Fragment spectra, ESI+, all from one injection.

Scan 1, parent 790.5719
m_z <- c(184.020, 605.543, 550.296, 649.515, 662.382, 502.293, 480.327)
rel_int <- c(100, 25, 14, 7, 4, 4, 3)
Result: Tentative composition C46H81NO7P+. This scan alone may not settle the call. Much of the strong signal is not assigned to this ion. Eluted at 19.1 min.

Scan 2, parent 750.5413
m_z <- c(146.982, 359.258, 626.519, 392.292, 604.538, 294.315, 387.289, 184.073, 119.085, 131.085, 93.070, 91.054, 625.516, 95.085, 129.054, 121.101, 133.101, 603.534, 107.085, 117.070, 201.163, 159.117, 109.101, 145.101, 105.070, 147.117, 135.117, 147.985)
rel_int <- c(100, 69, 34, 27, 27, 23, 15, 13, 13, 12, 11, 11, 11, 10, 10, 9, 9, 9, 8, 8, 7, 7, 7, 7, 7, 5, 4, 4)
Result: Composition C43H77NO7P+; not identified further. Likely class: Glycerophospholipids. Eluted at 20.9 min.
Peaks: m/z 91.054 C7H7+; m/z 93.070 C7H9+; m/z 95.085 C7H11+; m/z 105.070 C8H9+; m/z 107.085 C8H11+; m/z 109.101 C8H13+; m/z 117.070 C9H9+; m/z 119.085 C9H11+; m/z 121.101 C9H13+; m/z 129.054 C6H9O3+; m/z 131.085 C10H11+; m/z 133.101 C10H13+; m/z 135.117 C10H15+; m/z 145.101 C11H13+; m/z 147.117 C11H15+; m/z 159.117 C12H15+; m/z 184.073 C5H15NO4P+; m/z 201.163 C15H21+; m/z 294.315 C20H40N+; m/z 359.258 C23H35O3+; m/z 387.289 C25H39O3+; m/z 392.292 C20H43NO4P+; m/z 603.534 C39H71O4+

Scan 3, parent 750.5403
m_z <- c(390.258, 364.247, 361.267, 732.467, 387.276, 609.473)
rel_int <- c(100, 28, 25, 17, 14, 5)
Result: Composition C43H77NO7P+; not identified further. This scan alone may not settle the call. Eluted at 20.2 min.

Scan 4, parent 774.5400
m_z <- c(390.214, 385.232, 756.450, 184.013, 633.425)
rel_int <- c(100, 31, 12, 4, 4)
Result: Composition C45H77NO7P+; not identified further. This scan alone may not settle the call. Eluted at 19.7 min.

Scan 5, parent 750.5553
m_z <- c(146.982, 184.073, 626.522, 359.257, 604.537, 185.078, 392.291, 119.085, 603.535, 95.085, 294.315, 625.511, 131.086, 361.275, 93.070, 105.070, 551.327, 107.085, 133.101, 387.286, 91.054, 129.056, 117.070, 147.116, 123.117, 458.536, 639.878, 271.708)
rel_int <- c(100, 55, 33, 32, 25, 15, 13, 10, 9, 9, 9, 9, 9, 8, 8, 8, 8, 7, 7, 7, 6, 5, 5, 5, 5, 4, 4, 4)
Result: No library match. No confident formula. Small ions: 133.101 C10H13+, 131.086 C10H11+, 119.085 C9H11+, 107.085 C8H11+, 105.070 C8H9+, 95.085 C7H11+, 93.070 C7H9+, 91.054 C7H7+. Eluted at 21.1 min.

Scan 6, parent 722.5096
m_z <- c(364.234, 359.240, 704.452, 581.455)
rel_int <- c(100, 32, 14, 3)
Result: Composition C41H73NO7P+; not identified further. This scan alone may not settle the call. Eluted at 18.8 min.

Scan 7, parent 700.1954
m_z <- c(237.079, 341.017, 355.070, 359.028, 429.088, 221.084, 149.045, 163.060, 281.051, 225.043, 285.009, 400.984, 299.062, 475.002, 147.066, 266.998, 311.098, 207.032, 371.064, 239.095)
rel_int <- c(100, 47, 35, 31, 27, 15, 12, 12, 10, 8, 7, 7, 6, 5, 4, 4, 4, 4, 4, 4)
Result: Likely siloxane background ion. Eluted at 19.4 min.

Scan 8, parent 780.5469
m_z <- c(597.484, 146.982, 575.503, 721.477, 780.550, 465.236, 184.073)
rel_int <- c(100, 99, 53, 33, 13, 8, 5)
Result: Ion C42H80NNaO8P+, likely [M+Na]+ of C42H80NO8P; structure open. Likely class: Glycerophospholipids. Eluted at 19.0 min.
Peaks: m/z 146.982 C2H5NaO4P+; m/z 465.236 C23H39NaO6P+; m/z 575.503 C37H67O4+; m/z 721.477 C39H71NaO8P+ loss of C3H9N; m/z 780.550 precursor

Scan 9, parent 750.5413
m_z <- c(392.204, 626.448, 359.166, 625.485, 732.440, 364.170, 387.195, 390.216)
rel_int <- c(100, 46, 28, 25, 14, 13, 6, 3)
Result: Composition C43H77NO7P+; not identified further. This scan alone may not settle the call. Eluted at 20.9 min.

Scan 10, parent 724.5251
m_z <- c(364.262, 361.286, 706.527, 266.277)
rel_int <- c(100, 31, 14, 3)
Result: Tentative composition C41H75NO7P+. Eluted at 20.2 min.
Peaks: m/z 361.286 C20H42O3P+; m/z 364.262 C25H34NO+

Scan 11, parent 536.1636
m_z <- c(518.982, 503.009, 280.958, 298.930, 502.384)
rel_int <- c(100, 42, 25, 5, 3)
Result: Likely siloxane background ion. This scan alone may not settle the call. Eluted at 18.6 min.

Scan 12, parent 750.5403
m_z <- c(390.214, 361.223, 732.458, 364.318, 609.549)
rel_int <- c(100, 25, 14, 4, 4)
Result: Tentative composition C43H77NO7P+. This scan alone may not settle the call. Eluted at 20.4 min.
Peaks: m/z 361.223 C21H31NO4+•

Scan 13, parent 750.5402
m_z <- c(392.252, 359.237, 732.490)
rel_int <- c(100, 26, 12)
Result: Composition C43H77NO7P+; not identified further. This scan alone may not settle the call. Eluted at 20.7 min.

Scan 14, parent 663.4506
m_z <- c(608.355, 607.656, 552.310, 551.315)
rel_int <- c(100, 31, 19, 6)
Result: Composition C42H64O4P+; not identified further. This scan alone may not settle the call. Much of the strong signal is not assigned to this ion. Eluted at 21.0 min.

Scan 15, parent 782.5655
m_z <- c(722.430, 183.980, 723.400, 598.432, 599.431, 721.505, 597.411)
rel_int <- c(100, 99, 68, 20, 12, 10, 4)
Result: Tentative composition C44H81NO8P+. This scan alone may not settle the call. Much of the strong signal is not assigned to this ion. Eluted at 18.9 min.

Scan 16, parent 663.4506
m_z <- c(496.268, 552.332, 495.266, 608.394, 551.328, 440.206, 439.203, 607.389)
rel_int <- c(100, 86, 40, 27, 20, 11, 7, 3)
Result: Likely Tris(2,4-di-tert-butylphenyl)phosphate, CC(C)(C)c1ccc(OP(=O)(Oc2ccc(C(C)(C)C)cc2C(C)(C)C)Oc2ccc(C(C)(C)C)cc2C(C)(C)C)c(C(C)(C)C)c1 (C42H63O4P, [M+H]+). Eluted at 21.0 min.

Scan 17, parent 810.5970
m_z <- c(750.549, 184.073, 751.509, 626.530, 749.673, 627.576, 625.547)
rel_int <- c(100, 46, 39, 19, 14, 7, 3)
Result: Tentative composition C46H85NO8P+. Eluted at 20.8 min.

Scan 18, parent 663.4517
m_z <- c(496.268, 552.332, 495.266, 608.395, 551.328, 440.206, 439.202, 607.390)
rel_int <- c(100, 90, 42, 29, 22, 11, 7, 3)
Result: Likely Tris(2,4-di-tert-butylphenyl)phosphate, CC(C)(C)c1ccc(OP(=O)(Oc2ccc(C(C)(C)C)cc2C(C)(C)C)Oc2ccc(C(C)(C)C)cc2C(C)(C)C)c(C(C)(C)C)c1 (C42H63O4P, [M+H]+). Eluted at 21.1 min.

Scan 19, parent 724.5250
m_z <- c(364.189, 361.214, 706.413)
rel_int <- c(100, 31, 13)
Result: Tentative composition C41H75NO7P+. Likely class: Glycerophospholipids. This scan alone may not settle the call. Eluted at 20.1 min.
Peaks: m/z 364.189 C23H26NO3+

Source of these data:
Organism or sample type: Homo sapiens
Instrument: LTQ Velos ETD
Study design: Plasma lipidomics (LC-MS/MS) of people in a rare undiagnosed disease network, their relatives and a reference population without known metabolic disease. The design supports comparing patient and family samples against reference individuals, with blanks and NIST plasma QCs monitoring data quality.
Material: blood plasma
Clinical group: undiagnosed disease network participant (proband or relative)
Method: LC-MS/MS lipidomics positive mode
Study: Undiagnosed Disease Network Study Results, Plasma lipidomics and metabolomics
